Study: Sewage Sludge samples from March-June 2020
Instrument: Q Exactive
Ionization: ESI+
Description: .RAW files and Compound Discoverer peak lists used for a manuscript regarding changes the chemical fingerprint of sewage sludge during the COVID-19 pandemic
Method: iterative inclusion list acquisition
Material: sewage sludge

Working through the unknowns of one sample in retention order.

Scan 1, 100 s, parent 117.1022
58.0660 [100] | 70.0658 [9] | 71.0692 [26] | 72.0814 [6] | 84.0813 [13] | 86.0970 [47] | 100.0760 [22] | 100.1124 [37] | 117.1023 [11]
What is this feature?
Composition C5H13N2O+; not identified further.

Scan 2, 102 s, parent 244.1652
70.0658 [14] = C4H8N+ | 84.0813 [100] = C5H10N+ | 101.1074 [12] = C5H13N2+ | 106.9509 [16] | 116.0708 [8] = C5H10NO2+ | 129.1030 [13] = C6H13N2O+ | 147.1131 [11] = C6H15N2O2+ (loss of C5H7NO) | 170.1330 [8] | 227.1402 [11] = C11H19N2O3+ (loss of NH3) | 244.1646 [36] = C11H22N3O3+ (precursor)
What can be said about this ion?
[M+H]+ of C11H21N3O3; a weak lead is Lysylproline, NCCCCC(N)C(=O)N1CCCC1C(=O)O or something close to it. Likely class: Carboxylic acids and derivatives. (p = 0.63).
Candidates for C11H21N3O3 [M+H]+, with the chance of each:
- Lysylproline, NCCCCC(N)C(=O)N1CCCC1C(=O)O: 0.63
- other: 0.37

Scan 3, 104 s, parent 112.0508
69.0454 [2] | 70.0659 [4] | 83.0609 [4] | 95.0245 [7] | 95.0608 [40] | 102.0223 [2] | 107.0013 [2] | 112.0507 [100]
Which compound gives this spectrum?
Ion C4H6N3O+, likely [M+H]+ of C4H5N3O; structure open.

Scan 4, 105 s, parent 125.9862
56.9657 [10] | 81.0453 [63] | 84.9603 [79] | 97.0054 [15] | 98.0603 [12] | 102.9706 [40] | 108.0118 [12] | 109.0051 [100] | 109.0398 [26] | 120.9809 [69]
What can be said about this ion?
Reads as inorganic or metal-containing ion. This scan alone may not settle the call. (p = 0.78)

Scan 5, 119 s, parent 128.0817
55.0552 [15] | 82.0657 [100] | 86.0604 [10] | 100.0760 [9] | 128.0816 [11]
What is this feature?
Composition C5H10N3O+; not identified further.

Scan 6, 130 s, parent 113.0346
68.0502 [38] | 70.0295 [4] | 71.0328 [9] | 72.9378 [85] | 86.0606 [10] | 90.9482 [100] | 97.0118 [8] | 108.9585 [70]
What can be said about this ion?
Ion C4H5N2O2+, likely [M+H]+ of C4H4N2O2; structure open. Much of the strong signal is not assigned to this ion.

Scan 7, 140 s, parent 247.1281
72.0815 [18] = C4H10N+ | 84.0449 [17] = C4H6NO+ | 84.0813 [15] = C5H10N+ | 85.0482 [10] | 86.0969 [100] = C5H12N+ | 87.1002 [81] | 119.0895 [7] | 170.1288 [8] | 184.1161 [23] | 230.1217 [19]
Which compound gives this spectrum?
Best ion formula, uncertain: C10H19N2O5+. Likely class: Carboxylic acids and derivatives. (p = 0.56).
Candidates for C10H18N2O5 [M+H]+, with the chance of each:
- Asp-Ile, CCC(C)C(NC(=O)C(N)CC(=O)O)C(=O)O: 0.10
- Ile-Asp, CCC(C)C(N)C(=O)NC(CC(=O)O)C(=O)O: 0.04
- other: 0.86

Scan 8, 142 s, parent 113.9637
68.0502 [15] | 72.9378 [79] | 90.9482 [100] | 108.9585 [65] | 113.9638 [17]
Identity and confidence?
Likely iron adduct ion: FeC2H4NO+. (p = 0.97)
